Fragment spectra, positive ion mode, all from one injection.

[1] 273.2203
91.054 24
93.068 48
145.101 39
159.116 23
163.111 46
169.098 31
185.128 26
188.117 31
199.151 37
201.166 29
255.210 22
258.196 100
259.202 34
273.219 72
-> Tentative composition C19H29O+. Eluted at 8.1 min.

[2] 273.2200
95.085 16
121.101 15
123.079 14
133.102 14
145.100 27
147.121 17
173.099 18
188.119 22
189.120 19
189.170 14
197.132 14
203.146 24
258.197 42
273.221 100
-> Tentative composition C19H29O+. Eluted at 8.2 min.

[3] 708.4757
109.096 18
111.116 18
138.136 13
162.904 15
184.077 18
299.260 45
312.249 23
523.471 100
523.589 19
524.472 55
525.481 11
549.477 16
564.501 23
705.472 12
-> Tentatively the lipid PS 30:0 (C36H70NO10P, [M+H]+). Confidence 0.57. Eluted at 9.0 min.
Assigned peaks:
- 111.116 C8H15+
- 184.077 C12H10NO+
- 299.260 C18H35O3+
- 523.471 C33H63O4+ (C3H8NO6P lost)
- 564.501 C35H66NO4+ (CH5O6P lost)

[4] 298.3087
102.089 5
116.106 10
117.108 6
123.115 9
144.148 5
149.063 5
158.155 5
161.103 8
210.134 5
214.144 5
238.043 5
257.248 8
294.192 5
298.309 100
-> Tentative composition C19H40NO+. Eluted at 9.0 min.

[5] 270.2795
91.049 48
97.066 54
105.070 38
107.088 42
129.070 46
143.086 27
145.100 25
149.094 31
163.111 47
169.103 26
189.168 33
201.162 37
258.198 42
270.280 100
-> Ion formula C17H36NO+; adduct and structure open. This scan alone may not settle the call. Some main peaks are unassigned, so the spectrum may be mixed. Eluted at 8.3 min.

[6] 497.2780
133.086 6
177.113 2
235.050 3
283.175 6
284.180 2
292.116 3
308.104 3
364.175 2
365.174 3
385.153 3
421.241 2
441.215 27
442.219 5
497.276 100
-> Tentatively bis(2,4-ditert-butylphenyl) hydrogen phosphate, CC(C)(C)c1ccc(OP(=O)(O)Oc2ccc(C(C)(C)C)cc2C(C)(C)C)c(C(C)(C)C)c1 (C28H43O4P, [M+Na]+). Likely class: Organic phosphoric acids and derivatives. This ion alone may not settle the call. Confidence 0.54. Eluted at 8.1 min.
Assigned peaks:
- 385.153 C20H27NaO4P+ (C8H16 lost)
- 441.215 C24H35NaO4P+ (C4H8 lost)
- 497.276 C28H43NaO4P+ (precursor)

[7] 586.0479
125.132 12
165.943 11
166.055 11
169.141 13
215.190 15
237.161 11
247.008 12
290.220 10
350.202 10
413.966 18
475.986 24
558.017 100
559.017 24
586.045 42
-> Losses from the precursor: C2H4 to 558.017. Small ions: 125.132 C9H17+. Eluted at 9.0 min.

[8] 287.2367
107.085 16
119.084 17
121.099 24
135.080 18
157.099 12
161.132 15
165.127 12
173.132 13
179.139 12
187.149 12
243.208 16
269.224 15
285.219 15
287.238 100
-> Ion formula C20H31O+; adduct and structure open. Confidence 1.00. Eluted at 8.3 min.
Assigned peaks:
- 107.085 C8H11+ (C12H20O lost)
- 119.084 C9H11+ (C11H20O lost)
- 135.080 C9H11O+ (C11H20 lost)
- 161.132 C12H17+ (C8H14O lost)
- 165.127 C11H17O+ (C9H14 lost)
- 173.132 C13H17+ (C7H14O lost)
- 187.149 C14H19+ (C6H12O lost)
- 269.224 C20H29+ (H2O lost)
- 287.238 C20H31O+ (precursor)

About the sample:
Source given for the study: environmental samples
MS platform: maXis
Study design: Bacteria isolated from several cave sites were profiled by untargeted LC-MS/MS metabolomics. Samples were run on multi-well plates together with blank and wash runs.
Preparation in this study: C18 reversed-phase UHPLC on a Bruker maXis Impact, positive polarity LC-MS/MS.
Material: bacterial isolate
Setting: cave
Title: Cave Bacteria Metabolic Profiling
Keywords: Cave Bacteria
